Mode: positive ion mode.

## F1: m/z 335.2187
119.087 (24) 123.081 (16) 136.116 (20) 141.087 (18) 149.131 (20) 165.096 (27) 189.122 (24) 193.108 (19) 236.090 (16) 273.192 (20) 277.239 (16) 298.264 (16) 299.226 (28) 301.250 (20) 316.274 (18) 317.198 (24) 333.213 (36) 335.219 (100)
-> Tentative composition C20H31O4+. This scan alone may not settle the call. Some main peaks are unassigned, so the spectrum may be mixed. tR 309 s.

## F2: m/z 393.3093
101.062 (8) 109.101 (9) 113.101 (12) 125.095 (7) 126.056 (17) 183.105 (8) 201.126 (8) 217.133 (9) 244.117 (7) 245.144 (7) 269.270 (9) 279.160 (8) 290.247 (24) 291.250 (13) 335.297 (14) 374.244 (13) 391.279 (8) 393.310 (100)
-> Tentative composition C21H42N2NaO3+. This scan alone may not settle the call. tR 316 s.

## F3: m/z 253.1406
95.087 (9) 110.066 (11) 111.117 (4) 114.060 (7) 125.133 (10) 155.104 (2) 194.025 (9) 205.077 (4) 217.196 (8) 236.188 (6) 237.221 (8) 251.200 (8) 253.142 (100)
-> Tentative composition C12H22NaO4+. This scan alone may not settle the call. tR 319 s.

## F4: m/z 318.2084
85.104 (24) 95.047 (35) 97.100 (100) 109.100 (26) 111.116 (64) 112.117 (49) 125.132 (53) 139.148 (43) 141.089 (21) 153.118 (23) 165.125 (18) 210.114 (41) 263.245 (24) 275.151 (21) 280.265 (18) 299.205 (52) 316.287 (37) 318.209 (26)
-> Tentative composition C16H32NO3S+. This scan alone may not settle the call. Some main peaks are unassigned, so the spectrum may be mixed. tR 311 s.

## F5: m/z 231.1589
93.074 (2) 97.103 (5) 98.104 (5) 107.086 (7)(C8H11+) 125.094 (16) 136.086 (2) 151.097 (3) 153.090 (7)(C9H13O2+) 158.119 (2) 171.100 (3) 185.114 (3) 199.134 (9)(C11H19O3+) 203.127 (100)(C10H19O4+) 204.131 (9) 217.143 (82)(C11H21O4+) 218.147 (4) 229.262 (3) 231.160 (18)(C12H23O4+ (precursor))
-> [M+H]+ of C12H22O4; best candidate, uncertain: 9-O-ethyl 1-O-methyl nonanedioate, CCOC(=O)CCCCCCCC(=O)OC. Likely class: Fatty Acyls. Estimated probability 0.64. tR 318 s.
Ranked candidates for C12H22O4 [M+H]+: 0.64 9-O-ethyl 1-O-methyl nonanedioate, CCOC(=O)CCCCCCCC(=O)OC; 0.36 something else

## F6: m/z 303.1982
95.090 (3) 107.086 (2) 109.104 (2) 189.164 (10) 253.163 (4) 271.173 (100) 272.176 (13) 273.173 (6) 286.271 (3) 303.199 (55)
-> Losses from the precursor: CH4O to 271.173. Ranked ion formulas (unconfirmed): C16H31O3S+ 0.53. Assuming C16H31O3S+: main product ions: 271.173 C15H27O2S+, 189.164 C14H21+. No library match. tR 311 s.

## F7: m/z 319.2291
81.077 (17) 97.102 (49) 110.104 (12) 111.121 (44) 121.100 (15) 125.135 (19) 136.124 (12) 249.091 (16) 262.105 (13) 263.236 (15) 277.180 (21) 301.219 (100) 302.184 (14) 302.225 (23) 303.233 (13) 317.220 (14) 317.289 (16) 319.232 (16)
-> Tentative composition C20H31O3+. This scan alone may not settle the call. tR 315 s.

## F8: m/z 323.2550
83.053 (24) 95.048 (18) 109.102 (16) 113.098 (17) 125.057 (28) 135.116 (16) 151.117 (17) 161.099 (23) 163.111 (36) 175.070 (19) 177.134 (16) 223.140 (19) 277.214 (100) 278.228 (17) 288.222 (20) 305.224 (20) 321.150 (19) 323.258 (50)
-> Tentative composition C20H35O3+. This scan alone may not settle the call. Some main peaks are unassigned, so the spectrum may be mixed. tR 308 s.

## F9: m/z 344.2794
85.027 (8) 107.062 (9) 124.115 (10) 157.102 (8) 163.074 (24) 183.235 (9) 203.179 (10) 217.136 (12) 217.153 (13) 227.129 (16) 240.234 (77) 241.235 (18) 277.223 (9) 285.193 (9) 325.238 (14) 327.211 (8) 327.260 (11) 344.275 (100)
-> No confident formula. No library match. tR 312 s.

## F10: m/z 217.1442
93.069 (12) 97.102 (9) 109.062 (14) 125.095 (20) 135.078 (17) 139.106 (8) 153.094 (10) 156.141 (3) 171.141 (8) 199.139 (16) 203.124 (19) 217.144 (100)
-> Composition C11H21O4+; not identified further. Possibly formed in the source. tR 317 s.

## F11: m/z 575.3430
97.103 (4) 125.095 (6)(C8H13O+) 159.120 (5) 193.122 (5)(C12H17O2+) 229.148 (8) 230.165 (4) 237.155 (4) 245.136 (10) 299.166 (100)(C19H23O3+) 300.170 (14) 301.162 (9) 317.176 (4) 519.328 (4) 537.301 (6) 558.342 (7) 559.269 (4) 573.349 (6) 575.342 (4)(C29H51O11+ (precursor))
-> Composition C29H51O11+; not identified further. This scan alone may not settle the call. Estimated probability 0.95. tR 311 s.

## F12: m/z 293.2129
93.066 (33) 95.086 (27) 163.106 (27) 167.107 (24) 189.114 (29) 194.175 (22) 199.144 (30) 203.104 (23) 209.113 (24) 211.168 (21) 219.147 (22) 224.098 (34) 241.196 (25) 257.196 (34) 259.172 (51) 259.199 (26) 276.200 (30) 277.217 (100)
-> Fragments with one fitting formula: 95.086 C7H11+. No confident formula. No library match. tR 306 s.

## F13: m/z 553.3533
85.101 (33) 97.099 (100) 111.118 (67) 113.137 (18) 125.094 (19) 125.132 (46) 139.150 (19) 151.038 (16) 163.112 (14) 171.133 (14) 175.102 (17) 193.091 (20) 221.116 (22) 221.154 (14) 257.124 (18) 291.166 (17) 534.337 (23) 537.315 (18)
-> Fragments with one fitting formula: 125.132 C9H17+, 85.101 C6H13+. No confident formula. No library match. tR 310 s.

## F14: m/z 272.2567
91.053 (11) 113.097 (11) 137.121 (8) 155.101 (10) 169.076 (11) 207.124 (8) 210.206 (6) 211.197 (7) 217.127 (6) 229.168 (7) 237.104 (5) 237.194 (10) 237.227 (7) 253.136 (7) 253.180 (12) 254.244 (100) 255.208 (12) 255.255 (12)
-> Composition C16H34NO2+; not identified further. This scan alone may not settle the call. tR 307 s.

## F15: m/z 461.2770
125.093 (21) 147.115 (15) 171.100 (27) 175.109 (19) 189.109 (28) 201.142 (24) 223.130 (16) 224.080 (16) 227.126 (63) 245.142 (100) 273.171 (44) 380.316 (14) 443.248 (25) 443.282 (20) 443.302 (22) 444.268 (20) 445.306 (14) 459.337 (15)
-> Tentative composition C23H41O9+. This scan alone may not settle the call. Some main peaks are unassigned, so the spectrum may be mixed. tR 311 s.

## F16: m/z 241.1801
93.067 (19) 97.033 (11) 99.084 (18) 117.069 (11)(C9H9+) 127.122 (8) 133.097 (8) 149.131 (17)(C11H17+) 150.131 (13) 159.116 (21)(C12H15+) 167.148 (8) 177.126 (22) 182.095 (9) 195.138 (100)(C12H19O2+) 196.141 (10) 213.155 (21) 223.168 (30)(C14H23O2+) 223.206 (9) 224.173 (10)
-> Tentative composition C14H25O3+. Estimated probability 0.86. tR 308 s.
Ranked candidates for C14H24O3 [M+H]+: 0.14 ethyl 6-cyclohexyl-6-oxohexanoate, CCOC(=O)CCCCC(=O)C1CCCCC1; 0.03 ethyl 2-butyl-1-oxaspiro[2.5]octane-2-carboxylate, CCCCC1(C(=O)OCC)OC12CCCCC2; 0.83 something else

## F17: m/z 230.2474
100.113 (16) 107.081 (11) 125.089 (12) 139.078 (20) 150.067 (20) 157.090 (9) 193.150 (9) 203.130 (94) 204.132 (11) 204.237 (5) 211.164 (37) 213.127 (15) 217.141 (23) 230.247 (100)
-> Likely formula C14H31NO ([M+H]+, ion C14H32NO+). Some main peaks are unassigned, so the spectrum may be mixed. tR 315 s.

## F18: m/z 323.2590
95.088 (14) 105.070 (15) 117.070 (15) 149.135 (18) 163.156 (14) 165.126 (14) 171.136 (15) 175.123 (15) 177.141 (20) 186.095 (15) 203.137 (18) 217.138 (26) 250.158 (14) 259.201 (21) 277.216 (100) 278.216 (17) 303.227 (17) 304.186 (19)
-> Tentative composition C20H35O3+. Some main peaks are unassigned, so the spectrum may be mixed. tR 308 s.

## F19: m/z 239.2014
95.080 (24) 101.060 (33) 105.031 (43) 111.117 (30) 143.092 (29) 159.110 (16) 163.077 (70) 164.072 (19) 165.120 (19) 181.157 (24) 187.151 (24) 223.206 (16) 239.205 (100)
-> Fragments with one fitting formula: 111.117 C8H15+, 101.060 C5H9O2+. No confident formula. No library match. tR 305 s.

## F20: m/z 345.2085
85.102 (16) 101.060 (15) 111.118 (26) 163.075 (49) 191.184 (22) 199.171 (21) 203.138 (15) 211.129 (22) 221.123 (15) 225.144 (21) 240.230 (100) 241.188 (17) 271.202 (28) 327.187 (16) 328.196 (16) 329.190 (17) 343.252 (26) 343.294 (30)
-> Tentative composition C21H29O4+. This scan alone may not settle the call. Some main peaks are unassigned, so the spectrum may be mixed. tR 309 s.

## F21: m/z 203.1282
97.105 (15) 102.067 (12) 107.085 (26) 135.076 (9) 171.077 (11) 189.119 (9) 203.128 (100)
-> Composition C10H19O4+; not identified further. This scan alone may not settle the call. tR 318 s.

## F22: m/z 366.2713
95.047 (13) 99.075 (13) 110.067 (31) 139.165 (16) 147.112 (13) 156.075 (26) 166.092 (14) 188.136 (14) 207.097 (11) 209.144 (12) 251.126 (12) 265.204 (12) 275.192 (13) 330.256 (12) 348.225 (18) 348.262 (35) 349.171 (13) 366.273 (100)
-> Tentative composition C20H36N3O3+. This scan alone may not settle the call. tR 310 s.

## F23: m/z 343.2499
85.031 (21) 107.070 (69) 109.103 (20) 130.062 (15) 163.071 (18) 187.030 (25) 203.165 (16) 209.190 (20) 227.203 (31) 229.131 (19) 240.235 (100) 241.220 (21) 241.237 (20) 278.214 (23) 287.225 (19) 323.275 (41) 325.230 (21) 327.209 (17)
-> Tentative composition C19H35O5+. This scan alone may not settle the call. Some main peaks are unassigned, so the spectrum may be mixed. tR 310 s.

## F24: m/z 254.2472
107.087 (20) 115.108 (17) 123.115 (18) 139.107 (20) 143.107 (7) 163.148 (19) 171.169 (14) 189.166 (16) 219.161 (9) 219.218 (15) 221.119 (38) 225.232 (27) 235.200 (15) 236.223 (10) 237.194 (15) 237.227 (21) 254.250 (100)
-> No confident formula. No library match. tR 307 s.

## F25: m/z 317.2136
95.047 (2) 95.085 (5)(C7H11+) 97.103 (6) 111.120 (3) 125.133 (4)(C9H17+) 147.122 (2) 149.062 (4) 193.096 (2) 235.202 (2) 239.196 (9) 263.240 (3) 281.194 (6)(C17H29OS+) 282.205 (2) 299.205 (100)(C17H31O2S+) 300.208 (21) 301.200 (5) 317.214 (15)(C17H33O3S+ (precursor))
-> Tentative composition C17H33O3S+. This scan alone may not settle the call. Estimated probability 0.80. tR 307 s.

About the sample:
Organism or sample type: Homo sapiens
Acquired on: maXis
Preparation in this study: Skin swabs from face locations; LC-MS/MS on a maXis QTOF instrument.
This injection: treatment: Colgate facial cleanser; time: day 1, 4 hours after first use; material: facial skin swab
Data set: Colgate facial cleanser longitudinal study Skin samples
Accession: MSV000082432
